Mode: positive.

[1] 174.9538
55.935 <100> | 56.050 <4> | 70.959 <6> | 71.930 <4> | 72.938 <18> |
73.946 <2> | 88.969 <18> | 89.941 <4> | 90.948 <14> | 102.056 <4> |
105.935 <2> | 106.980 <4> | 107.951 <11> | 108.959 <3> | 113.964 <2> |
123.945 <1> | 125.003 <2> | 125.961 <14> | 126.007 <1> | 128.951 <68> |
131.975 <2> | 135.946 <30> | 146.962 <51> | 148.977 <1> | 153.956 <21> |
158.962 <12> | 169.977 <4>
Likely inorganic or metal-containing ion. Estimated probability 0.80. tR 973 s.

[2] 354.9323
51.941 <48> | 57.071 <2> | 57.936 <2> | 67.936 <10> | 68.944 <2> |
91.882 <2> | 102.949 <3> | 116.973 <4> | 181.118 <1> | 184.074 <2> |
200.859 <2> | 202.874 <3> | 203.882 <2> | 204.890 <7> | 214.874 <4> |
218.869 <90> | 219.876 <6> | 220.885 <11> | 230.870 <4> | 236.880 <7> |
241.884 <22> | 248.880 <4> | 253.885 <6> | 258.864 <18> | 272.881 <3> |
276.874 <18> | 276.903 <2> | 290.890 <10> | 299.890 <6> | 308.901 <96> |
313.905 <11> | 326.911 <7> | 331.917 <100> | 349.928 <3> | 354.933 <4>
Likely inorganic or metal-containing ion. Estimated probability 0.80. tR 937 s.

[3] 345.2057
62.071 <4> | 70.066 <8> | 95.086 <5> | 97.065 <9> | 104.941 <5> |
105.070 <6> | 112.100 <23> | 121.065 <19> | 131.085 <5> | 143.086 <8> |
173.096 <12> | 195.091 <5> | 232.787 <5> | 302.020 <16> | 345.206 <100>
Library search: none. Formula: undetermined. tR 382 s.

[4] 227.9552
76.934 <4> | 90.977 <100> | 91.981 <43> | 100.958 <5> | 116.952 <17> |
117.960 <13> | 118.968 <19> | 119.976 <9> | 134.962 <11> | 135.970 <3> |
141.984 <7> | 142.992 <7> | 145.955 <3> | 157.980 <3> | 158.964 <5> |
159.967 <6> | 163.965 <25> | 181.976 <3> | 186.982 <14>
Likely inorganic or metal-containing ion. Estimated probability 0.80. tR 927 s.

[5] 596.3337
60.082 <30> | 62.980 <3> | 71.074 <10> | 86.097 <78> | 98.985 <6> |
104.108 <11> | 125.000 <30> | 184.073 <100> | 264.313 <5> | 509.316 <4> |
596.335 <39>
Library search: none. Tentative formulas, best first: C31H51NO8P+, score 0.36. tR 646 s.

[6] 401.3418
55.055 <8> C4H7+ | 57.071 <10> | 67.055 <14> C5H7+ | 69.071 <18> C5H9+ | 71.086 <5> C5H11+ |
79.055 <5> C6H7+ | 81.071 <36> C6H9+ | 95.086 <28> C7H11+ | 105.071 <6> C8H9+ | 107.086 <4> C8H11+ |
109.102 <7> C8H13+ | 119.087 <4> | 128.953 <6> | 133.102 <5> C10H13+ | 135.117 <5> C10H15+ |
143.086 <6> C11H11+ | 157.101 <9> C12H13+ | 159.118 <5> C12H15+ | 175.112 <6> C12H15O+ | 224.870 <4> |
290.007 <5> | 383.331 <6> C27H43O+ (loss of H2O) | 401.342 <100> C27H45O2+ (precursor)
[M+H]+ of C27H44O2; a weak lead is 7-Oxocholesterol, CC(C)CCCC(C)C1CCC2C3C(=O)C=C4CC(O)CCC4(C)C3CCC12C or something close to it. Likely class: Steroids and steroid derivatives. Estimated probability 0.53. tR 929 s.
Ranked candidates for C27H44O2 [M+H]+: 7-Dehydrocholesterol 5,6-oxide, CC(C)CCCC(C)C1CCC2C3=CC4OC45CC(O)CCC5(C)C3CCC21C: 7% | CC(C)CCCC(C)C1CCC2C3C=CC45OC4C(O)CCC5(C)C3CCC12C: 6% | 7-Oxocholesterol, CC(C)CCCC(C)C1CCC2C3C(=O)C=C4CC(O)CCC4(C)C3CCC12C: 5% | alfacalcidol, C=C1C(=CC=C2CCCC3(C)C2CCC3C(C)CCCC(C)C)CC(O)CC1O: 4% | something else: 78%

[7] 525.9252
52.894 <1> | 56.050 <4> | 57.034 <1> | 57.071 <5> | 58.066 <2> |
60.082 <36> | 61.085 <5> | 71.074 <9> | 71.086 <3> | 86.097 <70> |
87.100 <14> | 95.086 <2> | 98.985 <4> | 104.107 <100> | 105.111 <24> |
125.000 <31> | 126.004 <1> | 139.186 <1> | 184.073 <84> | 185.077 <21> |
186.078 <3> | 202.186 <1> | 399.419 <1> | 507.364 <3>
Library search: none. Formula: undetermined. tR 775 s.

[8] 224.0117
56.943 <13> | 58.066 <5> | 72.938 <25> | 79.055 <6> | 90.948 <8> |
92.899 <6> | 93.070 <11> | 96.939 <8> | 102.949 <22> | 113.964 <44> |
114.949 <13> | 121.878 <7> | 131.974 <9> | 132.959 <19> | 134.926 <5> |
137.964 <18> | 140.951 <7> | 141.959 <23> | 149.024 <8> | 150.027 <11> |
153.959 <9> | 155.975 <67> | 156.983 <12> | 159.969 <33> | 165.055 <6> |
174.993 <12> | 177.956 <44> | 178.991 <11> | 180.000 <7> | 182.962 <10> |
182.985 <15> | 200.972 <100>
Likely inorganic or metal-containing ion. Estimated probability 0.80. tR 492 s.

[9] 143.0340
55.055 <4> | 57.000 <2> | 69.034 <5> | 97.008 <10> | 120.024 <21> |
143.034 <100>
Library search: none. Formula: undetermined. Precursor loses C2H2O3 to 69.034. tR 382 s.

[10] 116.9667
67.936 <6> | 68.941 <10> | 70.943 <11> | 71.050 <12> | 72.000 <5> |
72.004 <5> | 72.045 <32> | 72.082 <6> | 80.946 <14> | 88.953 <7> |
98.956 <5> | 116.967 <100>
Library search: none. Formula: undetermined. Precursor loses H2O to 98.956, 2 H2O to 80.946. tR 1062 s.

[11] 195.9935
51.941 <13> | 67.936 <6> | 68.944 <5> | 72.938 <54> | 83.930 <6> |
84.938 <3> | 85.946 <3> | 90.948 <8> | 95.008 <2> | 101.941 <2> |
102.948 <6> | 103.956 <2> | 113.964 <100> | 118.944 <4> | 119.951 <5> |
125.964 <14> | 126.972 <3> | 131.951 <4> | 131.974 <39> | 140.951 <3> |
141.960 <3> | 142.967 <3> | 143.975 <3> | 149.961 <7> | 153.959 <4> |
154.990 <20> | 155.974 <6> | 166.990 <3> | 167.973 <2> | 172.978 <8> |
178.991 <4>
Likely inorganic or metal-containing ion. Estimated probability 0.80. tR 815 s.

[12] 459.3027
57.071 <100> C4H9+ | 67.995 <12> | 91.055 <5> C7H7+ | 95.050 <43> | 141.010 <7> |
147.117 <7> C11H15+ | 201.820 <4> | 231.810 <4> | 235.052 <93> C12H12O3P+ | 235.074 <7> |
291.084 <6> | 291.115 <85> C16H20O3P+ | 347.178 <50> C20H28O3P+ | 403.240 <62> C24H36O3P+ (loss of C4H8) | 459.303 <89> C28H44O3P+ (precursor)
Tentative composition C28H44O3P+. Estimated probability 0.58. tR 923 s.
Ranked candidates for C28H43O3P [M+H]+: bis(2,4-ditert-butylphenyl) hydrogen phosphite, CC(C)(C)c1ccc(OP(O)Oc2ccc(C(C)(C)C)cc2C(C)(C)C)c(C(C)(C)C)c1: 16% | bis(4-tert-butylphenyl) 2-ethylhexyl phosphite, CCCCC(CC)COP(Oc1ccc(C(C)(C)C)cc1)Oc1ccc(C(C)(C)C)cc1: 4% | bis(3,5-ditert-butylphenyl) hydrogen phosphite, CC(C)(C)c1cc(OP(O)Oc2cc(C(C)(C)C)cc(C(C)(C)C)c2)cc(C(C)(C)C)c1: 3% | something else: 77%

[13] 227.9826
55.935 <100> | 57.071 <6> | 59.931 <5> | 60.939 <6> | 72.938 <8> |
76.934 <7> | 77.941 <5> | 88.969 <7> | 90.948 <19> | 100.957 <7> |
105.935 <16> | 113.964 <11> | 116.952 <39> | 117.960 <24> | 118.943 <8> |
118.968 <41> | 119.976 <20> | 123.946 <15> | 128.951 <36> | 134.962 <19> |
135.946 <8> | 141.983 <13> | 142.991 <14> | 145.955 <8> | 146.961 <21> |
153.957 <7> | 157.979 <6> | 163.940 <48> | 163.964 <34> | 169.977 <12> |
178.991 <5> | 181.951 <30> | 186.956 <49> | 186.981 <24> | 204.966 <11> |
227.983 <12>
Likely inorganic or metal-containing ion. Estimated probability 0.80. tR 778 s.

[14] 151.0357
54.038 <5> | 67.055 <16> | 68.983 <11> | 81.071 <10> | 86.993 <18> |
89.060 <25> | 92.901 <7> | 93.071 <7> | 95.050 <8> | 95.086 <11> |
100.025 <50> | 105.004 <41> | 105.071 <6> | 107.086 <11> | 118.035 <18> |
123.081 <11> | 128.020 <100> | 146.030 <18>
Probably not a sample metabolite as such: magnesium adduct ion, MgC5H7N2O2+. Estimated probability 0.60. tR 1024 s.

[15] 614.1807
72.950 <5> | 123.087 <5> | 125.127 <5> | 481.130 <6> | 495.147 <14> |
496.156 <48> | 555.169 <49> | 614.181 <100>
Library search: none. Tentative formulas, best first: C37H28NO8+, score 0.20. tR 424 s.

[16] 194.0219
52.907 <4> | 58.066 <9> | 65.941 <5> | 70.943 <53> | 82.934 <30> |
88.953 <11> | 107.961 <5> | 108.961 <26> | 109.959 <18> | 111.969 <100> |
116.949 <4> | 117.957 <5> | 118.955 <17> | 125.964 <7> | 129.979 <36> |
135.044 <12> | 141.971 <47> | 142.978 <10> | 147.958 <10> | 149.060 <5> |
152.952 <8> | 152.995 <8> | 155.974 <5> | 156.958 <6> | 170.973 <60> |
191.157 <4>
Likely inorganic or metal-containing ion. Estimated probability 0.80. tR 964 s.

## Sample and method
Sample origin: Mus musculus domesticus
Mass spectrometer: Q Exactive
Material: serum
Data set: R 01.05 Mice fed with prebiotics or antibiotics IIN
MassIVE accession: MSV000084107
